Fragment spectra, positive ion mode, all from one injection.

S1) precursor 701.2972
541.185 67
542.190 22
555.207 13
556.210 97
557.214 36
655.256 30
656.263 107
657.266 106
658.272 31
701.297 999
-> Ion formula probably C39H42N4NaO7+. Another ion of the same compound would help confirm this. Retention 567 s.

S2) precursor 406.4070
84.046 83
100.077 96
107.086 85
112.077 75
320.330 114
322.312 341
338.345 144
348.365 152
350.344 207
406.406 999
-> C27H52NO+; most likely C27H51NO as [M+H]+. No structure assigned. Estimated probability 0.75. Retention 624 s.
Peak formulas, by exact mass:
100.077 = C5H10NO+
107.086 = C8H11+
112.077 = C6H10NO+
322.312 = C21H40NO+ (C6H12 lost)
348.365 = C24H46N+ (C3H6O lost)
350.344 = C23H44NO+ (C4H8 lost)
406.406 = precursor

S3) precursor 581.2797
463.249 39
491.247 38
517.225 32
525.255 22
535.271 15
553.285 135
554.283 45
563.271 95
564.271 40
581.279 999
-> C34H37N4O5+; most likely C34H36N4O5 as [M+H]+. No structure assigned. Class: Tetrapyrroles and derivatives. Estimated probability 0.80. Retention 536 s.
Possible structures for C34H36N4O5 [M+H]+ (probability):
C=CC1=C(C)c2cc3nc(c4c5[nH]c(cc6[nH]c(cc1n2)C(C)C6CC)c(C)c5C(=O)OC4=O)C(CCC(=O)OC)C3C: 0.04
CCC1=C(C=O)c2cc3[nH]c(c(C)c4nc(c5c6[nH]c(cc1n2)c(C)c6C(O)=C5)C(CCC(=O)O)C4C)c(C)c3C(C)O: 0.04
C=Cc1c2[nH]c(c1C)C=C1NC(=C3CC(=O)OC(=O)c4c3[nH]c(c4C)C=c3[nH]c(c(C)c3CC)=C2)C(CCC(=O)O)C1C: 0.04
something else: 0.88
Peak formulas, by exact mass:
491.247 = C31H31N4O2+ (C3H6O3 lost)
517.225 = C32H29N4O3+ (C2H8O2 lost)
525.255 = C31H33N4O4+ (C3H4O lost)
535.271 = C33H35N4O3+ (CH2O2 lost)
553.285 = C33H37N4O4+ (CO lost)
563.271 = C34H35N4O4+ (H2O lost)
581.279 = precursor

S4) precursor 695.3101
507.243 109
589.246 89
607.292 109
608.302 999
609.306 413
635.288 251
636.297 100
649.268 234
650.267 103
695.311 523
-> Precursor loses C2H6O to 649.268, C2H4O2 to 635.288. Retention 560 s.

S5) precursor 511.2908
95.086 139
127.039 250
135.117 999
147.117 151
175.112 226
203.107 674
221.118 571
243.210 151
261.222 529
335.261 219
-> Ion formula probably C26H40N4NaO5+. This spectrum alone may not be enough to confirm it. Estimated probability 0.69. Retention 406 s.
Peak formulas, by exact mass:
95.086 = C7H11+
127.039 = C6H7O3+
135.117 = C10H15+
147.117 = C11H15+
175.112 = C12H15O+
203.107 = C13H15O2+
221.118 = C13H17O3+
261.222 = C18H29O+
335.261 = C21H35O3+ (C5H5N4NaO2 lost)

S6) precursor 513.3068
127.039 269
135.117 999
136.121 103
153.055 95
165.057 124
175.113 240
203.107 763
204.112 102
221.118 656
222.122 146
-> Ion formula probably C27H45O9+. This spectrum alone may not be enough to confirm it. Estimated probability 0.62. Retention 417 s.
Peak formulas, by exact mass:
127.039 = C6H7O3+
135.117 = C10H15+
153.055 = C8H9O3+
175.113 = C12H15O+
203.107 = C13H15O2+
221.118 = C13H17O3+

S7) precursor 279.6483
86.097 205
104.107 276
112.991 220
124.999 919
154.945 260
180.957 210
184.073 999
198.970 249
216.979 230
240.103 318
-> Not annotated. Retention 403 s.

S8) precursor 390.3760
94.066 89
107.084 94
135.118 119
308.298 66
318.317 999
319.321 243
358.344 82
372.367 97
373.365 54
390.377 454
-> Tentative formulas, best first: C26H48NO+, score 0.72. If right, neutral C26H47NO, [M+H]+. Under C26H48NO+: main product ions: 318.317 C22H40N+, 135.118 C10H15+, 94.066 C6H8N+. Retention 603 s.

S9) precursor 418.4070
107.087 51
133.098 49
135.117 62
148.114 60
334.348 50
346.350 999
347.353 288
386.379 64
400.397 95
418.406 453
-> Tentative formulas, best first: C28H52NO+, score 0.85. If right, neutral C28H51NO, [M+H]+. Under C28H52NO+: main product ions: 400.397 C28H50N+, 386.379 C27H48N+, 346.350 C24H44N+, 334.348 C23H44N+, 135.117 C10H15+. Retention 639 s.

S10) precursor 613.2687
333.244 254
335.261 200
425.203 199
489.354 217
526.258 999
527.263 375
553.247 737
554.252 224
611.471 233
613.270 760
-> Tentative formulas, best first: C34H37N4O7+, score 0.14. Precursor loses C2H4O2 to 553.247. Retention 562 s.

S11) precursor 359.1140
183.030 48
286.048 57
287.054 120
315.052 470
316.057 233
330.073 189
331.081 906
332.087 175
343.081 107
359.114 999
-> C19H19O7+; most likely C19H18O7 as [M+H]+. No structure assigned. Estimated probability 0.88. Retention 337 s.
Possible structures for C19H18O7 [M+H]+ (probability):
CCOc1c(-c2ccc(O)c(OC)c2)oc2cc(OC)cc(O)c2c1=O: 0.17
CCOc1cc(O)c2c(=O)c(OC)c(-c3ccc(O)c(OC)c3)oc2c1: 0.17
CCOc1cc(O)c2c(=O)c(OC)c(-c3ccc(OC)c(O)c3)oc2c1: 0.14
something else: 0.52
Peak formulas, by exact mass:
183.030 = C8H7O5+ (C11H12O2 lost)
315.052 = C16H11O7+ (C3H8 lost)
330.073 = C17H14O7+•
331.081 = C17H15O7+ (C2H4 lost)
343.081 = C18H15O7+ (CH4 lost)
359.114 = precursor

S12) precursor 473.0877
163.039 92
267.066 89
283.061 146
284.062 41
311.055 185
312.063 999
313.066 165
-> Tentative formulas, best first: C18H21N2O11S+, score 0.32. Retention 327 s.

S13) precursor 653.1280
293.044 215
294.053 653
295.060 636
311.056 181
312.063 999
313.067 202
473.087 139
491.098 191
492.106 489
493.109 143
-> Tentative formulas, best first: C28H30O16P+, score 0.21. Retention 332 s.

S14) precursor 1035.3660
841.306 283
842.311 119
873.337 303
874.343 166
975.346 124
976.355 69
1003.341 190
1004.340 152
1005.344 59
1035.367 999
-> Precursor loses CH4O to 1003.341, C2H4O2 to 975.346. Retention 500 s.

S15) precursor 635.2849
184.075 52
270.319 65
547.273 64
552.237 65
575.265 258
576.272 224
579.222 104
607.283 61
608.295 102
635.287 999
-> Precursor loses C4H8 to 579.222, C2H4O2 to 575.265. Retention 471 s.

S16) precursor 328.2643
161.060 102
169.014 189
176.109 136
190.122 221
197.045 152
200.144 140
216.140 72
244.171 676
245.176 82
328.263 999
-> Composition C22H34NO+; not identified further. A better scan would help confirm this. Estimated probability 0.90. Retention 353 s.
Peak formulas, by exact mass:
190.122 = C12H16NO+ (C10H18 lost)
200.144 = C14H18N+ (C8H16O lost)
216.140 = C14H18NO+ (C8H16 lost)
244.171 = C16H22NO+ (C6H12 lost)
328.263 = precursor

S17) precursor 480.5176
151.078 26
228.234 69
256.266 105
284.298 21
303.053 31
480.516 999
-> Tentative formulas, best first: C32H66NO+, score 0.41. Retention 559 s.

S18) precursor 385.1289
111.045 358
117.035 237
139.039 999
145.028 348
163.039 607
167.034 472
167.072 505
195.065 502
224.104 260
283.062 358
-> Ion formula probably C21H21O7+. Estimated probability 0.65. Retention 337 s.
Peak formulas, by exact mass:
111.045 = C6H7O2+
139.039 = C7H7O3+
163.039 = C9H7O3+
167.034 = C8H7O4+
283.062 = C16H11O5+ (C5H10O2 lost)

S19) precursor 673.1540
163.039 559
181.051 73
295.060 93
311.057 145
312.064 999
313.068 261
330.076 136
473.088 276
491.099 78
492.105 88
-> Ion formula probably C35H29O14+. A better scan would help confirm this. Estimated probability 0.72. Retention 324 s.
Peak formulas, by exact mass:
163.039 = C9H7O3+
181.051 = C9H9O4+
295.060 = C17H11O5+
311.057 = C17H11O6+
312.064 = C17H12O6+•
330.076 = C17H14O7+•
473.088 = C26H17O9+
491.099 = C26H19O10+ (C9H10O4 lost)

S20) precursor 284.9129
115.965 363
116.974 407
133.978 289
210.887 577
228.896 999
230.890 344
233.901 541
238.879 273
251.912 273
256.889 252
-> Likely inorganic or metal-containing ion. Estimated probability 0.80. Retention 677 s.

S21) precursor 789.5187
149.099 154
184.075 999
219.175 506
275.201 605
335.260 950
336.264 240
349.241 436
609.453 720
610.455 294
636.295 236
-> Precursor loses C6H12O6 to 609.453. Retention 556 s.

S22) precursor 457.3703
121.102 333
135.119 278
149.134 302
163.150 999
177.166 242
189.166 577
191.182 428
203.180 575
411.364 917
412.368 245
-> C30H49O3+; most likely C30H48O3 as [M+H]+. No structure assigned. Class: Prenol lipids. Estimated probability 0.94. Retention 503 s.
Possible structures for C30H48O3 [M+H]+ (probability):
Oleanolic acid, CC1(C)CCC2(C(=O)O)CCC3(C)C(=CCC4C5(C)CCC(O)C(C)(C)C5CCC43C)C2C1: 0.30
Ursolic acid, CC1CCC2(C(=O)O)CCC3(C)C(=CCC4C5(C)CCC(O)C(C)(C)C5CCC43C)C2C1C: 0.15
CC(C)=C1CCC2(C(=O)O)CCC3(C)C(CCC4C5(C)CCC(O)C(C)(C)C5CCC43C)C12: 0.08
28-oxoallobetulin, CC1(C)CCC23CCC4(C)C(CCC5C6(C)CCC(O)C(C)(C)C6CCC54C)C2C1OC3=O: 0.04
Maprounic acid, CC1(C)CCC2(C(=O)O)CC=C3C(C)(CCC4C3(C)CCC3C(C)(C)C(O)CCC43C)C2C1: 0.03
something else: 0.40
Peak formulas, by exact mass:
121.102 = C9H13+
149.134 = C11H17+
189.166 = C14H21+
203.180 = C15H23+
411.364 = C29H47O+ (CH2O2 lost)

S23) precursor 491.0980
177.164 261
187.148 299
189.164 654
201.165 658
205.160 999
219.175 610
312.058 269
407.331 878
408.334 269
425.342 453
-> No confident match or formula. Retention 326 s.

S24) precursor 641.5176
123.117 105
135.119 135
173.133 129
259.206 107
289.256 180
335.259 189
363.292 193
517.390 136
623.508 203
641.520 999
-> Ion formula probably C41H69O5+. This spectrum alone may not be enough to confirm it. Retention 636 s.

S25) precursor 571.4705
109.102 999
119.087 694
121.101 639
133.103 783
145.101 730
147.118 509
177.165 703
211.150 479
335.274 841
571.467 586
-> Low-mass fragments fit 147.118 C11H15+, 145.101 C11H13+, 121.101 C9H13+, 119.087 C9H11+, 109.102 C8H13+. Retention 672 s.

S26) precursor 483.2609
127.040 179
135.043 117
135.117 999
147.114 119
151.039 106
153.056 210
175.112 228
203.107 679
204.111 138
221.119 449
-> Tentative formulas, best first: C26H35N4O5+, score 0.08. Low-mass fragments fit 153.056 C8H9O3+, 135.117 C10H15+, 127.040 C6H7O3+. Retention 377 s.

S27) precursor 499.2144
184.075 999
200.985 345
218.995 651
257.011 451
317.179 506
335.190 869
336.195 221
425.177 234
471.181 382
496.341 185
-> Unknown. Retention 424 s.

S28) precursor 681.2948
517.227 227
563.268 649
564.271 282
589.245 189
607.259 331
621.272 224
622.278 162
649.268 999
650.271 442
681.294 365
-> Tentative formulas, best first: C37H45O12+, score 0.14. Precursor loses CH4O to 649.268, C2H4O2 to 621.272. Retention 560 s.

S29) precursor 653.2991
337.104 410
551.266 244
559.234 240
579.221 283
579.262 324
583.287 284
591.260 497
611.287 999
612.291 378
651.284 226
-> Tentative formulas, best first: C29H50O14P+, score 0.19. Precursor loses C2H2O to 611.287. Retention 500 s.

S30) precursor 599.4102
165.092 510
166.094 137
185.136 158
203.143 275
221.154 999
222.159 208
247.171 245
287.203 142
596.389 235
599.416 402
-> Ion formula probably C40H55O4+. Class: Prenol lipids. Estimated probability 0.76. Retention 459 s.
Peak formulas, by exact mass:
165.092 = C10H13O2+
221.154 = C14H21O2+
247.171 = C16H23O2+
287.203 = C19H27O2+
599.416 = precursor

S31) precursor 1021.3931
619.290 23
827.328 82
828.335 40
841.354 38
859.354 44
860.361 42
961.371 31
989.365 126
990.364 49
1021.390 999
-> Precursor loses CH4O to 989.365, C2H4O2 to 961.371. Retention 532 s.

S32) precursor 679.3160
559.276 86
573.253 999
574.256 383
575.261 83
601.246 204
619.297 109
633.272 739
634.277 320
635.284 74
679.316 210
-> Ion formula probably C39H43N4O7+. Class: Tetrapyrroles and derivatives. Estimated probability 0.70. Retention 566 s.
Peak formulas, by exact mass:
559.276 = C35H35N4O3+ (C4H8O4 lost)
573.253 = C35H33N4O4+ (C4H10O3 lost)
601.246 = C36H33N4O5+ (C3H10O2 lost)
619.297 = C37H39N4O5+ (C2H4O2 lost)
633.272 = C37H37N4O6+ (C2H6O lost)
679.316 = precursor

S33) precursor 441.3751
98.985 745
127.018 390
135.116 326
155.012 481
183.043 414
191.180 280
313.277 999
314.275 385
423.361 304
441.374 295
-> No annotation. Retention 482 s.

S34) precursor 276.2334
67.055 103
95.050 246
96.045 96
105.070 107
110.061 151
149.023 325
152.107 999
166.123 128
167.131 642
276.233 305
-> Low-mass fragments fit 105.070 C8H9+, 95.050 C6H7O+, 67.055 C5H7+. Retention 448 s.

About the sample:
Source given for the study: food metagenome
MS platform: maXis
Study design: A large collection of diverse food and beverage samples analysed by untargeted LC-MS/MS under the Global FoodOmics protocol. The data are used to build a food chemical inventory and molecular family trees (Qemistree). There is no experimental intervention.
Method: dilution 1x
Material: thyme
Data set: GFOP - subsets - Qemistree
Keywords: food, global foodomics
MassIVE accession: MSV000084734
